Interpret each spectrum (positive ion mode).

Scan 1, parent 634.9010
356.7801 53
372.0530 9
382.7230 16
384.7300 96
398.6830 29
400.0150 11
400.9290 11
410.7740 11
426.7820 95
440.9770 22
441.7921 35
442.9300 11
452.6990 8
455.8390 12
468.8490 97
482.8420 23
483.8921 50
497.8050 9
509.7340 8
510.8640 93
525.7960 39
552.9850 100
Reads as inorganic or metal-containing ion. RT = 2730 s

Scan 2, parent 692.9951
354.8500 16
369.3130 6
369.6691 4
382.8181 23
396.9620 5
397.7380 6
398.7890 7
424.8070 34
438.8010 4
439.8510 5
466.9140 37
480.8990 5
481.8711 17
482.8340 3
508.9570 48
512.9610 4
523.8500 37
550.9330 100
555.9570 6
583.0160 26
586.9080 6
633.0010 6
Reads as inorganic or metal-containing ion. RT = 2731 s

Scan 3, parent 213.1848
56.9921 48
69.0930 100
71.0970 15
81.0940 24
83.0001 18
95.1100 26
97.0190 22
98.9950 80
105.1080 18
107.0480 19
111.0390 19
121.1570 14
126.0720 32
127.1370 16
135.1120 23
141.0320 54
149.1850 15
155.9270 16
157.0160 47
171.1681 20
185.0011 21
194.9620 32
Unknown. RT = 2727 s

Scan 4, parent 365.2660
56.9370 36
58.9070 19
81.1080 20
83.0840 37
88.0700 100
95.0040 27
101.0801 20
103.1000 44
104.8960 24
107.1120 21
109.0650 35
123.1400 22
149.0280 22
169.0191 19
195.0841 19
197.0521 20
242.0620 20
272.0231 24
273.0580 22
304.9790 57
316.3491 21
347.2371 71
No annotation. RT = 2730 s

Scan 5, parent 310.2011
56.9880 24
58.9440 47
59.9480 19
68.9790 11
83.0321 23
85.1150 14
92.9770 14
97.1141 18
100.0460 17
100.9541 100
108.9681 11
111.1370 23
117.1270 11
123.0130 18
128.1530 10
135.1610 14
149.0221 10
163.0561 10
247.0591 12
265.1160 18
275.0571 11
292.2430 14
Ion formula probably C17H28NO4+. Some main peaks are unassigned, so the spectrum may be mixed. RT = 2728 s

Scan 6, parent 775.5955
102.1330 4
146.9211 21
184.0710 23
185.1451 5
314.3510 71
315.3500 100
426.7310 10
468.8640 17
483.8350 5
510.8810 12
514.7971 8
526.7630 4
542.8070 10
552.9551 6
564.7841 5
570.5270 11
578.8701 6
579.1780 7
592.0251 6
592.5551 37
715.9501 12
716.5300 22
Ion formula C42H84N2O8P+; adduct and structure open. Some main peaks are unassigned, so the spectrum may be mixed. RT = 2728 s

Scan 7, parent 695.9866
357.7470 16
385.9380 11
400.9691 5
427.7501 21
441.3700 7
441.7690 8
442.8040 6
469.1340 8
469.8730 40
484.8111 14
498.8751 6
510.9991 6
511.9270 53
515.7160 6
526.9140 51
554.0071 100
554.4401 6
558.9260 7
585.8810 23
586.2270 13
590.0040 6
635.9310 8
Reads as inorganic or metal-containing ion. RT = 2728 s

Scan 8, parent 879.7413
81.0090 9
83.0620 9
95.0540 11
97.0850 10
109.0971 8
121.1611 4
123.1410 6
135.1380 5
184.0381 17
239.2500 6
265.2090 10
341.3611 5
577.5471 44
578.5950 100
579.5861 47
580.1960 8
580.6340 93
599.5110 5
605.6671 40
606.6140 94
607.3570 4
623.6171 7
Ion formula probably C57H99O6+. Another ion of the same compound would help confirm this. RT = 2729 s

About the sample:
Source: Homo sapiens
Mass spectrometer: Orbitrap Eclipse
Run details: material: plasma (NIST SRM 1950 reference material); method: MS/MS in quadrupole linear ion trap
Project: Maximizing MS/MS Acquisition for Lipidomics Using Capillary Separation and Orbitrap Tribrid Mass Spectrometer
